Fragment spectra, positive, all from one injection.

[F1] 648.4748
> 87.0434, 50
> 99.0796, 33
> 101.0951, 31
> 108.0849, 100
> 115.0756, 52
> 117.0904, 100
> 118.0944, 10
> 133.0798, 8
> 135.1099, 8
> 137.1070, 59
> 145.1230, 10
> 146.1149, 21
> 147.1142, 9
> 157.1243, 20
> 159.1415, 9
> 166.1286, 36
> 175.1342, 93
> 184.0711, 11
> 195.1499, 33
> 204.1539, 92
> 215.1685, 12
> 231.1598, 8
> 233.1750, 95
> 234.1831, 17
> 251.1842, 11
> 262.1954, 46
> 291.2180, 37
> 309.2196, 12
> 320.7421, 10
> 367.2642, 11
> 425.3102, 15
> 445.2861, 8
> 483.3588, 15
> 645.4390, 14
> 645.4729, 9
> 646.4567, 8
Fragments with one fitting formula: 137.1070 C8H13N2+, 115.0756 C6H11O2+, 87.0434 C4H7O2+. Formula: undetermined. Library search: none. RT = 456 s

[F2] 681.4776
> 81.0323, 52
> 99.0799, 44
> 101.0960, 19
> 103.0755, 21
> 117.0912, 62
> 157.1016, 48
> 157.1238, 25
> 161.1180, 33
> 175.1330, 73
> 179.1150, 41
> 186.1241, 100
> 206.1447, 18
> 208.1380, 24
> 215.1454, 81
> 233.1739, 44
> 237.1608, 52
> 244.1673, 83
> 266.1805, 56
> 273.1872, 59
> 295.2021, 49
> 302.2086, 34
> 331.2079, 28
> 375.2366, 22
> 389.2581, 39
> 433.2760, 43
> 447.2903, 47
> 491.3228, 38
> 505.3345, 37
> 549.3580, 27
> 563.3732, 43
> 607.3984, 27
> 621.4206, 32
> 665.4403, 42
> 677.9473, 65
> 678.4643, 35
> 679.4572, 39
Fragments with one fitting formula: 157.1016 C12H13+, 117.0912 C6H13O2+, 103.0755 C5H11O2+, 101.0960 C6H13O+. Formula: undetermined. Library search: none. RT = 455 s

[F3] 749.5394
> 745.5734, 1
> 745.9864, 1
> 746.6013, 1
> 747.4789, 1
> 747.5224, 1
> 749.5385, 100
Ion formula probably C38H78NaO12+. This ion alone may not settle the call. RT = 457 s

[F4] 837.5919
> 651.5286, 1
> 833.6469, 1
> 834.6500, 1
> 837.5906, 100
Ion formula probably C42H86NaO14+. This ion alone may not settle the call. RT = 456 s

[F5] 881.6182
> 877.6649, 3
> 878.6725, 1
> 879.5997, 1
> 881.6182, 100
Ion formula probably C44H90NaO15+. This ion alone may not settle the call. RT = 453 s

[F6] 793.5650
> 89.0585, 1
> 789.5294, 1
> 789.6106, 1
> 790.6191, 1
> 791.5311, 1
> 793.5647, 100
Ion formula probably C40H82NaO13+. This ion alone may not settle the call. RT = 458 s

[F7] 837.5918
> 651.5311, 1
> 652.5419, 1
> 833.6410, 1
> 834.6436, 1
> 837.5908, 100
Ion formula probably C42H86NaO14+. This ion alone may not settle the call. RT = 454 s

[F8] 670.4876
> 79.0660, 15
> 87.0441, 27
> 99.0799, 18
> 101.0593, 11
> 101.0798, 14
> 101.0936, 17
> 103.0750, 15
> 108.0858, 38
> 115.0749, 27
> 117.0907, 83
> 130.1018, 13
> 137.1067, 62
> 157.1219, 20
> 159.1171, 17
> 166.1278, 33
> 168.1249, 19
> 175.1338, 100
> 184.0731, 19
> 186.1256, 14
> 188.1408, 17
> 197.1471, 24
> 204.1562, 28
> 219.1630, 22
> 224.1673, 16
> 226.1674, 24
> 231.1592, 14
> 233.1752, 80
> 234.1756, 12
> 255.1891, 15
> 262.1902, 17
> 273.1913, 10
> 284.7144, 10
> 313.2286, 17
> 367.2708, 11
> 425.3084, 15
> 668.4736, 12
Fragments with one fitting formula: 159.1171 C12H15+, 157.1219 C9H17O2+, 137.1067 C8H13N2+, 117.0907 C6H13O2+, 103.0750 C5H11O2+, 87.0441 C4H7O2+. Formula: undetermined. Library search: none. RT = 455 s

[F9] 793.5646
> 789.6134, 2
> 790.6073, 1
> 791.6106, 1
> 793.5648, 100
Ion formula probably C40H82NaO13+. This ion alone may not settle the call. RT = 457 s

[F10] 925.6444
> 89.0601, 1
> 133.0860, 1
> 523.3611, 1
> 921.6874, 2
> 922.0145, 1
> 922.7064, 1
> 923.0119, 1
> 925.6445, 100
Ion formula probably C46H94NaO16+. This ion alone may not settle the call. RT = 454 s

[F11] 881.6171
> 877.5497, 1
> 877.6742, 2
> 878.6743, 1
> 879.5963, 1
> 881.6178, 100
Ion formula probably C44H90NaO15+. This ion alone may not settle the call. RT = 453 s

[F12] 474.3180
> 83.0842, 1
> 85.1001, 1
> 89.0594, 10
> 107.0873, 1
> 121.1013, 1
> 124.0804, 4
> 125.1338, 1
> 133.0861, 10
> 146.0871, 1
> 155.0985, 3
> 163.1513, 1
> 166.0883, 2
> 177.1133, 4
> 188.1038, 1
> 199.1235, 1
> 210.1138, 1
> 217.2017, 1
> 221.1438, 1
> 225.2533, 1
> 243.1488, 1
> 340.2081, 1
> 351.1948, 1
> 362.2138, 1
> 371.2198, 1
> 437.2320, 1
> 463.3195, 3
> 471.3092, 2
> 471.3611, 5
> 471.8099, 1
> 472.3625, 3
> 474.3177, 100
Fragments with one fitting formula: 133.0861 C6H13O3+, 121.1013 C9H13+, 89.0594 C4H9O2+. Formula: undetermined. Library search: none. RT = 454 s

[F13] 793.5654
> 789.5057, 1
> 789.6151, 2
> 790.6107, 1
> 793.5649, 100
Ion formula probably C40H82NaO13+. This ion alone may not settle the call. RT = 456 s

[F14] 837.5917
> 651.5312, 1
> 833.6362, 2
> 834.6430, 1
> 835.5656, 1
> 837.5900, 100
Ion formula probably C42H86NaO14+. This ion alone may not settle the call. RT = 457 s

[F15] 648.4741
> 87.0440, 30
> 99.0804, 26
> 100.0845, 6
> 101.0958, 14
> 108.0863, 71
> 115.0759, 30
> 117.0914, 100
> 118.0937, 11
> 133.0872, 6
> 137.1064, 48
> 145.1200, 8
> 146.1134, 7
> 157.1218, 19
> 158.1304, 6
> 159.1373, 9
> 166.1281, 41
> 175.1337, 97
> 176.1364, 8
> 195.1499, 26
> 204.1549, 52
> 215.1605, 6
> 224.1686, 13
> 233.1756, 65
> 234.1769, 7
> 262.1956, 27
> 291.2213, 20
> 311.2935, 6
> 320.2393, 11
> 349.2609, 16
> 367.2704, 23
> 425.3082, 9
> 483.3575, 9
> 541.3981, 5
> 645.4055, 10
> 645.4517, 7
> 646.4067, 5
Fragments with one fitting formula: 137.1064 C8H13N2+, 117.0914 C6H13O2+, 115.0759 C6H11O2+, 101.0958 C6H13O+, 99.0804 C6H11O+, 87.0440 C4H7O2+. Formula: undetermined. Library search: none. RT = 457 s
